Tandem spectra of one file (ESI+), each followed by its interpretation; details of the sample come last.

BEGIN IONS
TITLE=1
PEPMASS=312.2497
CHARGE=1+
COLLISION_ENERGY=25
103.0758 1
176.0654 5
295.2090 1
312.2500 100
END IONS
Ion formula C16H35NNaO3+; adduct and structure open. This ion alone may not settle the call. Retention time: 0.9 min.

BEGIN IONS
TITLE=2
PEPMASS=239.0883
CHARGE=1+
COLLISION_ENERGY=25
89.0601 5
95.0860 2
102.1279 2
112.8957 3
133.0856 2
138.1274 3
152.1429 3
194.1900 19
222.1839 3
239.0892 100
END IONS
Ion formula C10H16NaO5+; adduct and structure open. This ion alone may not settle the call. Retention time: 0.9 min.

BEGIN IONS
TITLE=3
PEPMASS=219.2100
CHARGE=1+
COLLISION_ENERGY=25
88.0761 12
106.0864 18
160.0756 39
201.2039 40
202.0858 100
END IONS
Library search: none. No confident formula. The spectrum may be mixed. Retention time: 0.9 min.

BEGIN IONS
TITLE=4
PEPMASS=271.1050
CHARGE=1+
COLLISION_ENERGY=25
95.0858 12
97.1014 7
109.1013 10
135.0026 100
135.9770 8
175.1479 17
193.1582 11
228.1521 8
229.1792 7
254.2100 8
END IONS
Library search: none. No confident formula. Small ions: 109.1013 C8H13+, 97.1014 C7H13+, 95.0858 C7H11+. Retention time: 0.9 min.

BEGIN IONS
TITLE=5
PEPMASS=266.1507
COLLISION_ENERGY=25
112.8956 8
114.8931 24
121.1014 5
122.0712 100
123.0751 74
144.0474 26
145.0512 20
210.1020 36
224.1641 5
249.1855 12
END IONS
Best ion formula, uncertain: C13H25KNO2+. This ion alone may not settle the call. Retention time: 1.0 min.

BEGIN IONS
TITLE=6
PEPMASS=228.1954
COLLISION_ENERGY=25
83.0859 22 C6H11+
88.0760 21
95.0858 37 C7H11+
97.1014 18 C7H13+
102.0915 28
109.1013 34 C8H13+
175.1478 67 C13H19+
184.0991 27
185.1026 100
193.1583 36 C13H21O+
END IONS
Ion formula C13H26NO2+; adduct and structure open. The spectrum may be mixed. Retention time: 1.0 min.

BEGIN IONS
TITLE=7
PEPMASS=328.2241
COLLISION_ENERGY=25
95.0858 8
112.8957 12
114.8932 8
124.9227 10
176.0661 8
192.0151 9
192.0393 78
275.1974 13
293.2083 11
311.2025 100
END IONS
Best ion formula, uncertain: C16H35KNO3+. This ion alone may not settle the call. Retention time: 1.0 min.

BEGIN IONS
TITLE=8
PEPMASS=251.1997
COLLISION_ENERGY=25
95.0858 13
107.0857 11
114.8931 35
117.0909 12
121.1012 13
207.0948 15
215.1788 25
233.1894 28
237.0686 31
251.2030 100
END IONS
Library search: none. No confident formula. Mass differences fit H2O to 233.1894, 2 H2O to 215.1788. Small ions: 121.1012 C9H13+, 117.0909 C6H13O2+, 107.0857 C8H11+, 95.0858 C7H11+. Retention time: 1.0 min.

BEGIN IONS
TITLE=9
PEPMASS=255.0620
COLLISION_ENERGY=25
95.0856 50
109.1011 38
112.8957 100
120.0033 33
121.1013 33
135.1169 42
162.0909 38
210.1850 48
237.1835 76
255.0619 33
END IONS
Best ion formula, uncertain: C10H16KO5+. This ion alone may not settle the call. Retention time: 1.0 min.

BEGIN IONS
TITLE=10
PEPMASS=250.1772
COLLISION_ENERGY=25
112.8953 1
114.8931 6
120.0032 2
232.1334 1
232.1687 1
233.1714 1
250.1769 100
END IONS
Ion formula C13H25NNaO2+; adduct and structure open. This ion alone may not settle the call. Retention time: 1.0 min.

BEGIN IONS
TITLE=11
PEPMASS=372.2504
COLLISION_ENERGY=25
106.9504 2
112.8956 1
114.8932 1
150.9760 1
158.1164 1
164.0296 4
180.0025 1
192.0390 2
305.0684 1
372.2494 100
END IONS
Ion formula C18H39KNO4+; adduct and structure open. This ion alone may not settle the call. Retention time: 1.0 min.

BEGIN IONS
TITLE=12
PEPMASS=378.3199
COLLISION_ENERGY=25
106.9507 2
112.8956 1
180.0030 2
228.2315 2 C14H30NO+
242.0195 2
263.9549 1
272.2577 16 C16H34NO2+
304.1912 1
316.2838 9 C18H38NO3+
378.3205 100 C20H44NO5+ precursor
END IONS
Likely formula C20H43NO5 ([M+H]+, ion C20H44NO5+). Retention time: 1.0 min.
Candidates for C20H43NO5 [M+H]+, with the chance of each: CCCCCCCCCCN(CCOCCO)CCOCCOCCO, p=49% | none of these, p=51%

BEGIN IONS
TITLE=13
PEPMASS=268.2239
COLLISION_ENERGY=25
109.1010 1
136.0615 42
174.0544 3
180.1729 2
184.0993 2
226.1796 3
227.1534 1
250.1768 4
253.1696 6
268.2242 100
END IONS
Ion formula C14H31NNaO2+; adduct and structure open. This ion alone may not settle the call. Retention time: 1.0 min.

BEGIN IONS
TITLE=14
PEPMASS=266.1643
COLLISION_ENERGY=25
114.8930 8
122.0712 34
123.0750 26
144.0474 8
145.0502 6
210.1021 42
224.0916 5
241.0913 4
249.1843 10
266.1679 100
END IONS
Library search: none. No confident formula. Mass differences fit C4H8 to 210.1021. Small ions: 122.0712 C6H8N3+. The spectrum may be mixed. Retention time: 1.0 min.

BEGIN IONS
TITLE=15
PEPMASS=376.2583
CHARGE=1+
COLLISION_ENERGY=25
209.1277 1 C11H17N2O2+
292.2010 1
293.1851 3 C16H25N2O3+
302.1852 3
358.2479 1 C21H32N3O2+
376.2581 100 C21H34N3O3+ precursor
END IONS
Ion formula C21H34N3O3+; adduct and structure open. Retention time: 1.0 min.

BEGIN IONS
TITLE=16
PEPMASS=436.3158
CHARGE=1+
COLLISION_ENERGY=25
376.2585 100 C21H34N3O3+
END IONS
Best ion formula, uncertain: C24H42N3O4+. A better scan would help confirm this. Retention time: 1.0 min.

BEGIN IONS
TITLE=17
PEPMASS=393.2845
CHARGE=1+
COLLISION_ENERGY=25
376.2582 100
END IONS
Ion formula C21H37N4O3+; adduct and structure open. This ion alone may not settle the call. Retention time: 1.0 min.

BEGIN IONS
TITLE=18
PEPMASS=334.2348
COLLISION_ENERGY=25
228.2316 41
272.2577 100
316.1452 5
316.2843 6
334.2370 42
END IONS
Ion formula C18H33NNaO3+; adduct and structure open. This ion alone may not settle the call. The spectrum may be mixed. Retention time: 1.0 min.

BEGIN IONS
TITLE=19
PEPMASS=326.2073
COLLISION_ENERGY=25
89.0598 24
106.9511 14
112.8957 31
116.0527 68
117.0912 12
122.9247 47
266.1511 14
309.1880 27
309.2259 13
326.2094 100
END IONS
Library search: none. No confident formula. Small ions: 117.0912 C6H13O2+, 89.0598 C4H9O2+. Often a marker: 89.0598 (polyethylene glycol unit); isomers are possible. Retention time: 1.0 min.

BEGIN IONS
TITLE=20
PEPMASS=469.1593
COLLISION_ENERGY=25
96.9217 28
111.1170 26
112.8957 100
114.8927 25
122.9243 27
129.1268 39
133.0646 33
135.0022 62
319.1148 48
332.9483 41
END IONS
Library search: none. No confident formula. Small ions: 111.1170 C8H15+. Retention time: 1.0 min.

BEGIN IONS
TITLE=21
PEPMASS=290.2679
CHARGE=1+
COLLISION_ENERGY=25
228.2317 14 C14H30NO+
272.2577 1 C16H34NO2+
290.2681 100 C16H36NO3+ precursor
END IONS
Ion formula C16H36NO3+; adduct and structure open. Retention time: 1.0 min.

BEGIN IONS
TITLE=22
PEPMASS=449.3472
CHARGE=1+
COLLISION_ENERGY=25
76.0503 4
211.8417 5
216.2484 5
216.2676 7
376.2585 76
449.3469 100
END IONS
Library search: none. Formula candidates: C25H45N4O3+ (score 0.58, explains 60%). The first would be C25H44N4O3 as [M+H]+. Retention time: 1.0 min.

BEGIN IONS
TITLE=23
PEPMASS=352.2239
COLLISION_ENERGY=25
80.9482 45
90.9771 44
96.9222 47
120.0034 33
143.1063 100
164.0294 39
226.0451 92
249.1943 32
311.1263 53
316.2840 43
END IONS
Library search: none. No confident formula. Small ions: 143.1063 C8H15O2+. Retention time: 1.0 min.

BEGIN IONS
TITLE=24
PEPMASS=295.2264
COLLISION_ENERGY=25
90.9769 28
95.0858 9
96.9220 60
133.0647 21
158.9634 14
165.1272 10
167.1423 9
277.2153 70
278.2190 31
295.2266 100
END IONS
Ion formula C18H31O3+; adduct and structure open. Retention time: 1.0 min.

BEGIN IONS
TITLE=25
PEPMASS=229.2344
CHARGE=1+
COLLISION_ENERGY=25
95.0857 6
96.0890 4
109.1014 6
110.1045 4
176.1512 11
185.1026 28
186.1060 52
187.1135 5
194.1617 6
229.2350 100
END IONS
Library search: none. No confident formula. Retention time: 1.0 min.

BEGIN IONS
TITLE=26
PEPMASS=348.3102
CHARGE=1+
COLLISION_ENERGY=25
150.9768 1
256.2628 20 C16H34NO+
330.2998 1 C19H40NO3+
348.3098 100 C19H42NO4+ precursor
END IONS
Best ion formula, uncertain: C19H42NO4+. Retention time: 1.0 min.

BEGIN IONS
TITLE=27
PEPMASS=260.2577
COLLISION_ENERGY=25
88.0761 1
106.0863 1
242.2472 2 C15H32NO+
260.2577 100 C15H34NO2+ precursor
END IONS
Ion formula C15H34NO2+; adduct and structure open. A better scan would help confirm this. Retention time: 1.0 min.

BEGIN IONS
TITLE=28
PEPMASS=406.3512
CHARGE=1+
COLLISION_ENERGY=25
256.2629 2 C16H34NO+
300.2889 15 C18H38NO2+
344.3151 8 C20H42NO3+
406.3514 100 C22H48NO5+ precursor
END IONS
[M+H]+ of C22H47NO5; a weak lead is CCCCCCCCCCCCN(CCOCCO)CCOCCOCCO or something close to it. Retention time: 1.0 min.
Candidates for C22H47NO5 [M+H]+, with the chance of each: CCCCCCCCCCCCN(CCOCCO)CCOCCOCCO, p=67% | none of these, p=33%

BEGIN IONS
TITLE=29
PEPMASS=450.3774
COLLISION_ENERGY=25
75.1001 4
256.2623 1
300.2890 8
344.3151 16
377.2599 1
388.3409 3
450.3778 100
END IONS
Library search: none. Formula candidates: C24H52NO6+ (score 0.36, explains 55%). Retention time: 1.0 min.

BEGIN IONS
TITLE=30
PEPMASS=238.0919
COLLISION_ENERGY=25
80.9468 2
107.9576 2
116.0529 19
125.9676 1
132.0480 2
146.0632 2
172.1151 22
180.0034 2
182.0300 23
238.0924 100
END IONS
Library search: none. Formula candidates: C9H20NO2S2+ (score 0.66, explains 79%). The first would be C9H19NO2S2 as [M+H]+. Assuming C9H20NO2S2+: peaks explained: 182.0300 C5H12NO2S2+, 172.1151 C9H18NS+, 146.0632 C6H12NOS+, 132.0480 C5H10NOS+, 125.9676 CH4NO2S2+, 116.0529 C5H10NS+, 107.9576 CH2NOS2+, 80.9468 HOS2+. Mass differences fit C4H8 to 182.0300. Retention time: 1.0 min.

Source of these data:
Source: Homo sapiens
Instrument: ABI Sciex 6600 TripleTOF
Genotype: wild type
Strain: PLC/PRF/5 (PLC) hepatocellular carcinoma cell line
Material: Cultured cells
Sample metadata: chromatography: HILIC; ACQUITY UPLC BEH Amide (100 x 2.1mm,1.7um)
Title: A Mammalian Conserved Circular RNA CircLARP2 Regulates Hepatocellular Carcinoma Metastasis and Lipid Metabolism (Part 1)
